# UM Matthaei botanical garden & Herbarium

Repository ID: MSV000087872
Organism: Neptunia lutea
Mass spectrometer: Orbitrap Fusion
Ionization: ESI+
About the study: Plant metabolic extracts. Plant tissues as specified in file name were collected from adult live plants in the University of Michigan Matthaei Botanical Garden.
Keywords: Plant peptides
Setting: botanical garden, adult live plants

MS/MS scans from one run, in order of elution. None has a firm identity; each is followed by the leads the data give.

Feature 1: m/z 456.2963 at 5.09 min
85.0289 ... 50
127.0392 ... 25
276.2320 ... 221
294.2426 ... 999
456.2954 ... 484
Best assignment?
Ion formula probably C24H42NO7+. Confidence 0.82.
Peaks: 85.0289 C4H5O2+; 276.2320 C18H30NO+; 294.2426 C18H32NO2+; 456.2954 precursor

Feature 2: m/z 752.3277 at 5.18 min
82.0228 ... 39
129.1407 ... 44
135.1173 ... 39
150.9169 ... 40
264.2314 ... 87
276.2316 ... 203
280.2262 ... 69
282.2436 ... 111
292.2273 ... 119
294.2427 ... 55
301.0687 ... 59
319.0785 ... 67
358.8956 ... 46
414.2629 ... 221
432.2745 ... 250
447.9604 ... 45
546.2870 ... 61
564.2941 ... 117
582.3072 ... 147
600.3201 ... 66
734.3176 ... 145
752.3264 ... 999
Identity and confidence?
Precursor loses H2O to 734.3176. Fragments with one fitting formula: 135.1173 C10H15+.

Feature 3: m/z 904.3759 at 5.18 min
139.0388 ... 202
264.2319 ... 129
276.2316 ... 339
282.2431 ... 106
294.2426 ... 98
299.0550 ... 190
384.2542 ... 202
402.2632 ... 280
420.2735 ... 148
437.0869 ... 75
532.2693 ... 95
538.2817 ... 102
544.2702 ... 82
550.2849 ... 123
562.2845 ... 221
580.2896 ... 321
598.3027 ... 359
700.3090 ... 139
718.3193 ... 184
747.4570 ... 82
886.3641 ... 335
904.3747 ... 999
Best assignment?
Precursor loses H2O to 886.3641.

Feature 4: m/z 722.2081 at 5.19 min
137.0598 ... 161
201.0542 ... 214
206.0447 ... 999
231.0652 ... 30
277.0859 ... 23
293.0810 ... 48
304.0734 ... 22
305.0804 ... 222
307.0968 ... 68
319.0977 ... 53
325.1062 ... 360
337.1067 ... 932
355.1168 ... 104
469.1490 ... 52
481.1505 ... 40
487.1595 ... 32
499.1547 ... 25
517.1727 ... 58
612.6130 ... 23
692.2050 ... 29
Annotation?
Formula candidates: C36H36NO15+ 0.47.

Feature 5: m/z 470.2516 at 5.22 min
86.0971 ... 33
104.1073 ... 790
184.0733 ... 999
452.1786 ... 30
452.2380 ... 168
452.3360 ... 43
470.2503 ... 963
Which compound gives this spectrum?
Ion formula probably C20H41NO9P+. Another ion of the same compound would help confirm this. Confidence 0.68.
Peaks: 104.1073 C5H14NO+; 184.0733 C5H15NO4P+; 470.2503 precursor

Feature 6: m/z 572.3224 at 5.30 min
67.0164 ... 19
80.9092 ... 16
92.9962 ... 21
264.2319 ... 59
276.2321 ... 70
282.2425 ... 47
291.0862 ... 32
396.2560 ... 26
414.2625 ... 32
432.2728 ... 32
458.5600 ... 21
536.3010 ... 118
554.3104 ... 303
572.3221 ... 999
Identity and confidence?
Ion formula probably C32H46NO8+. Confidence 0.79.
Peaks: 264.2319 C17H30NO+; 276.2321 C18H30NO+; 282.2425 C17H32NO2+; 291.0862 C15H15O6+; 414.2625 C25H36NO4+; 536.3010 C32H42NO6+ (2 H2O lost); 554.3104 C32H44NO7+ (H2O lost); 572.3221 precursor

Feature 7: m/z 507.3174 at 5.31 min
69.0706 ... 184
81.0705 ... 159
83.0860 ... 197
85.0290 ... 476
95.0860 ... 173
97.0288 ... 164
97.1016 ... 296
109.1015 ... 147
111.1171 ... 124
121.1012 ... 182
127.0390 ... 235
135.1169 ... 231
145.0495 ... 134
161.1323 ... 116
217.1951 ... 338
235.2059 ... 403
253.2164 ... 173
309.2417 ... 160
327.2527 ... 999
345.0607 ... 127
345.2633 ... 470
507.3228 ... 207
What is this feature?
Ion formula probably C25H47O10+. Confidence 0.77.
Peaks: 69.0706 C5H9+; 81.0705 C6H9+; 83.0860 C6H11+; 85.0290 C4H5O2+; 95.0860 C7H11+; 97.0288 C5H5O2+; 97.1016 C7H13+; 109.1015 C8H13+; 111.1171 C8H15+; 121.1012 C9H13+; 127.0390 C6H7O3+; 135.1169 C10H15+; 145.0495 C6H9O4+; 161.1323 C12H17+; 217.1951 C16H25+; 235.2059 C16H27O+; 253.2164 C16H29O2+; 309.2417 C19H33O3+; 327.2527 C19H35O4+; 345.2633 C19H37O5+; 507.3228 precursor

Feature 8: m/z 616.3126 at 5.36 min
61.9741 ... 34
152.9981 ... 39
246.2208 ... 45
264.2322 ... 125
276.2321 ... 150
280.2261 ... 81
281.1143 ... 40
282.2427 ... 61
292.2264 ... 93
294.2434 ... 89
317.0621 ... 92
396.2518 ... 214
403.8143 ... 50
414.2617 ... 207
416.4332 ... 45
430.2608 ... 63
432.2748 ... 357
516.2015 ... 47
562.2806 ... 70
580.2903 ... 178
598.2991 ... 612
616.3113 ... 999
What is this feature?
Precursor loses 2 H2O to 580.2903, 3 H2O to 562.2806.

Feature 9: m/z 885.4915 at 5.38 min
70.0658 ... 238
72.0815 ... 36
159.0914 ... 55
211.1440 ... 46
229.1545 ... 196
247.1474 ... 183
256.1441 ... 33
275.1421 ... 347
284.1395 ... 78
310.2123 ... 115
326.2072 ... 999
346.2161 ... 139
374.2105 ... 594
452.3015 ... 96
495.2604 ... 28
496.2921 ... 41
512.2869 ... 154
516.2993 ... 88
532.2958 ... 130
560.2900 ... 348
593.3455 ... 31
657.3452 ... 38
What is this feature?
Fragments with one fitting formula: 159.0914 C10H11N2+, 70.0658 C4H8N+.

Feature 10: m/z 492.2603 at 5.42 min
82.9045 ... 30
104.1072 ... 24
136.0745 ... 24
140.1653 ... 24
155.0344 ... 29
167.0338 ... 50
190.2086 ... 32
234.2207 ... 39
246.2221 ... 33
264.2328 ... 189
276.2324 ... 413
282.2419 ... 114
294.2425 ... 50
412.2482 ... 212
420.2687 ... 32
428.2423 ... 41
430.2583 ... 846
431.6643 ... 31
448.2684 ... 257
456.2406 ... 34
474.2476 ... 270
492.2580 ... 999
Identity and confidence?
Ion formula probably C26H38NO8+. Likely class: Azepines. Confidence 0.65.
Peaks: 167.0338 C8H7O4+; 234.2207 C16H28N+; 264.2328 C17H30NO+; 276.2324 C18H30NO+; 282.2419 C17H32NO2+; 294.2425 C18H32NO2+; 412.2482 C25H34NO4+ (CH4O4 lost); 428.2423 C25H34NO5+ (CH2O2 + H2O lost); 430.2583 C25H36NO5+ (CH2O3 lost); 448.2684 C25H38NO6+ (CO2 lost); 456.2406 C26H34NO6+ (2 H2O lost); 474.2476 C26H36NO7+ (H2O lost); 492.2580 precursor

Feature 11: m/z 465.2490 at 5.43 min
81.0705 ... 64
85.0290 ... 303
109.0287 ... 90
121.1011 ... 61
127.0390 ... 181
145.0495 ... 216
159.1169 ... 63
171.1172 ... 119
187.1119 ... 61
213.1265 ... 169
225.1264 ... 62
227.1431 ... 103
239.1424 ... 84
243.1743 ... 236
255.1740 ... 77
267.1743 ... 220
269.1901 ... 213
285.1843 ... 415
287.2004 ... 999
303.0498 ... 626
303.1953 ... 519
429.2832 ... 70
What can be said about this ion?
Ion formula probably C25H37O8+. Confidence 0.59.
Peaks: 81.0705 C6H9+; 85.0290 C4H5O2+; 109.0287 C6H5O2+; 121.1011 C9H13+; 127.0390 C6H7O3+; 145.0495 C6H9O4+; 159.1169 C12H15+; 171.1172 C13H15+; 187.1119 C13H15O+; 213.1265 C15H17O+; 227.1431 C16H19O+; 239.1424 C17H19O+; 243.1743 C17H23O+; 255.1740 C18H23O+; 267.1743 C19H23O+; 269.1901 C19H25O+; 285.1843 C19H25O2+; 287.2004 C19H27O2+; 303.1953 C19H27O3+

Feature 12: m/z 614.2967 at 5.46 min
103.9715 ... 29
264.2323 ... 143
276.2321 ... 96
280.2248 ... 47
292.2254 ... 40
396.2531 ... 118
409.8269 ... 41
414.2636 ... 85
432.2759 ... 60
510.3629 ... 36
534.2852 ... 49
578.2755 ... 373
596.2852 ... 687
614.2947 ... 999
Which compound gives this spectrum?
Precursor loses H2O to 596.2852, 2 H2O to 578.2755. Formula candidates: C33H44NO10+ 0.76. Top candidate: [M+H]+ of C33H43NO10. Assuming C33H44NO10+: fragment formulas: 596.2852 C33H42NO9+, 578.2755 C33H40NO8+, 534.2852 C32H40NO6+, 432.2759 C25H38NO5+, 414.2636 C25H36NO4+, 396.2531 C25H34NO3+, 276.2321 C18H30NO+, 264.2323 C17H30NO+.

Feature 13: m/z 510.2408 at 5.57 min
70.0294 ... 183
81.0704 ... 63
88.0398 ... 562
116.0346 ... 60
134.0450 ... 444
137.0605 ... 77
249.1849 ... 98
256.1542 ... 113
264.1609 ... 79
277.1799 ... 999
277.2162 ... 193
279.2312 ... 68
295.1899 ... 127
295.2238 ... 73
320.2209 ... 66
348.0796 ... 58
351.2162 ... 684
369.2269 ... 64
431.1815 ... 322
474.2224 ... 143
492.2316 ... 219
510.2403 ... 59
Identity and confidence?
Precursor loses H2O to 492.2316. Fragments with one fitting formula: 137.0605 C8H9O2+, 116.0346 C4H6NO3+, 88.0398 C3H6NO2+, 81.0704 C6H9+, 70.0294 C3H4NO+. Formula candidates: C28H36N3O4S+ 0.08.

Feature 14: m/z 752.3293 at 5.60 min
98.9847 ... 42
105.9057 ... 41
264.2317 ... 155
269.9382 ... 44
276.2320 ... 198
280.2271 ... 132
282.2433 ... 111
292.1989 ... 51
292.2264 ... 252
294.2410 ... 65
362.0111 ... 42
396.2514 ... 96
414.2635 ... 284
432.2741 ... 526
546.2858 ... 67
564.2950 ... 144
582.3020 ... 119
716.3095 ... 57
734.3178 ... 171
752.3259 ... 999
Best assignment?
Precursor loses H2O to 734.3178, 2 H2O to 716.3095.

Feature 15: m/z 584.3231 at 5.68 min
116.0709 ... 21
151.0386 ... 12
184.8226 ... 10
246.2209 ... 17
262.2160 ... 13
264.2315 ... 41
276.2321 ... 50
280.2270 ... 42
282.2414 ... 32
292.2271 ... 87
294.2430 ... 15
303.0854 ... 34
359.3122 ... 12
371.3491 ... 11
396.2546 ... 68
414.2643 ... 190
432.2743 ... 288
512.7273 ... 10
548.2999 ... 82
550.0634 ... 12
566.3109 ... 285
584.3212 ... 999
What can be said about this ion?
Ion formula probably C33H46NO8+. Confidence 0.83.
Peaks: 116.0709 C5H10NO2+; 151.0386 C8H7O3+; 246.2209 C17H28N+; 262.2160 C17H28NO+; 264.2315 C17H30NO+; 276.2321 C18H30NO+; 280.2270 C17H30NO2+; 292.2271 C18H30NO2+; 294.2430 C18H32NO2+; 303.0854 C16H15O6+; 396.2546 C25H34NO3+; 414.2643 C25H36NO4+; 432.2743 C25H38NO5+; 548.2999 C33H42NO6+ (2 H2O lost); 566.3109 C33H44NO7+ (H2O lost); 584.3212 precursor

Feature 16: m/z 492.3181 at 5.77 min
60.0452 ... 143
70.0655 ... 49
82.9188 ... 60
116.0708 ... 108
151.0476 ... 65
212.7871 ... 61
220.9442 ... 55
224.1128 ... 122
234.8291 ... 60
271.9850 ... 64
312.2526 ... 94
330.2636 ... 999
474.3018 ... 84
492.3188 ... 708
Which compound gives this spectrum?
Ion formula probably C24H46NO9+. Likely class: Fatty Acyls. Confidence 0.68.
Peaks: 60.0452 C2H6NO+; 70.0655 C4H8N+; 116.0708 C5H10NO2+; 224.1128 C8H18NO6+; 312.2526 C18H34NO3+; 330.2636 C18H36NO4+; 492.3188 precursor

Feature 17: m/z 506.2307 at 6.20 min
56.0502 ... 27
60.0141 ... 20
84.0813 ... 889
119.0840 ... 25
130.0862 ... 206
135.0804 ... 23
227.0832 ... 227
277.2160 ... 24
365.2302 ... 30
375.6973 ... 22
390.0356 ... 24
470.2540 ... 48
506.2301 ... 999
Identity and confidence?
Fragments with one fitting formula: 84.0813 C5H10N+. Formula candidates: C19H37N3NaO11+ 0.12.

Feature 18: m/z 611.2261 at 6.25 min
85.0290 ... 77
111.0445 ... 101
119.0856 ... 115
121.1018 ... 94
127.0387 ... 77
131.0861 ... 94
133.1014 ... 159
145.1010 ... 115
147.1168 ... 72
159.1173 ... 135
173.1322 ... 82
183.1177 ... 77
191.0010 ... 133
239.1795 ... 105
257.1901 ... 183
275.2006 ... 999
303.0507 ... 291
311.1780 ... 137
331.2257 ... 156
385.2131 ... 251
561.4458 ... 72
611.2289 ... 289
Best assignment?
Fragments with one fitting formula: 173.1322 C13H17+, 159.1173 C12H15+, 147.1168 C11H15+, 145.1010 C11H13+, 133.1014 C10H13+, 131.0861 C10H11+, 121.1018 C9H13+, 119.0856 C9H11+, 111.0445 C6H7O2+, 85.0290 C4H5O2+.

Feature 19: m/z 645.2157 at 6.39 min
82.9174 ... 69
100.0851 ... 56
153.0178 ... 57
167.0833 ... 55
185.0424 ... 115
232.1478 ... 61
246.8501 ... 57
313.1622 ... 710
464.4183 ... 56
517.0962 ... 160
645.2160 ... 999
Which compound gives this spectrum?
Ion formula probably C30H38NaO14+. Confidence 0.81.
Peaks: 153.0178 C7H5O4+; 185.0424 C6H10NaO5+; 313.1622 C14H26NaO6+; 517.0962 C22H22NaO13+; 645.2160 precursor

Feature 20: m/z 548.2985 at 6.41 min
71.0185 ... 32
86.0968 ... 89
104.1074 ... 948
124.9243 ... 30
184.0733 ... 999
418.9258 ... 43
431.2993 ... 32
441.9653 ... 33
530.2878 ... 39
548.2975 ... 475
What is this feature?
Formula candidates: C26H47NO9P+ 0.71; C33H42NO6+ 0.22. Top candidate: [M+H]+ of C26H46NO9P. Assuming C26H47NO9P+: peaks explained: 184.0733 C5H15NO4P+, 104.1074 C5H14NO+, 86.0968 C5H12N+.

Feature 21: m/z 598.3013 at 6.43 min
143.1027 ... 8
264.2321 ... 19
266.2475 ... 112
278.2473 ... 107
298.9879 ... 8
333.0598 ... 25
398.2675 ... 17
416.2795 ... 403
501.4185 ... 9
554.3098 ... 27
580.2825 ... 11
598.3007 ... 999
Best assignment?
Formula candidates: C33H44NO9+ 0.57. Assuming C33H44NO9+: peaks explained: 554.3098 C32H44NO7+, 416.2795 C25H38NO4+, 398.2675 C25H36NO3+, 333.0598 C16H13O8+, 278.2473 C18H32NO+, 266.2475 C17H32NO+, 264.2321 C17H30NO+.

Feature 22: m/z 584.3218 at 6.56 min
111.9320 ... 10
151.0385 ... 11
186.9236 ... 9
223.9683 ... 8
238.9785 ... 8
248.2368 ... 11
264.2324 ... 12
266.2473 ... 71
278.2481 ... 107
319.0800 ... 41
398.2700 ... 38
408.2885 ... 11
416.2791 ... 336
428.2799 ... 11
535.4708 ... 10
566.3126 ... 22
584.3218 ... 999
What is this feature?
Ion C33H46NO8+, likely [M+H]+ of C33H45NO8; structure open. Confidence 0.71.
Peaks: 266.2473 C17H32NO+; 278.2481 C18H32NO+; 319.0800 C16H15O7+; 398.2700 C25H36NO3+; 416.2791 C25H38NO4+; 566.3126 C33H44NO7+ (H2O lost); 584.3218 precursor
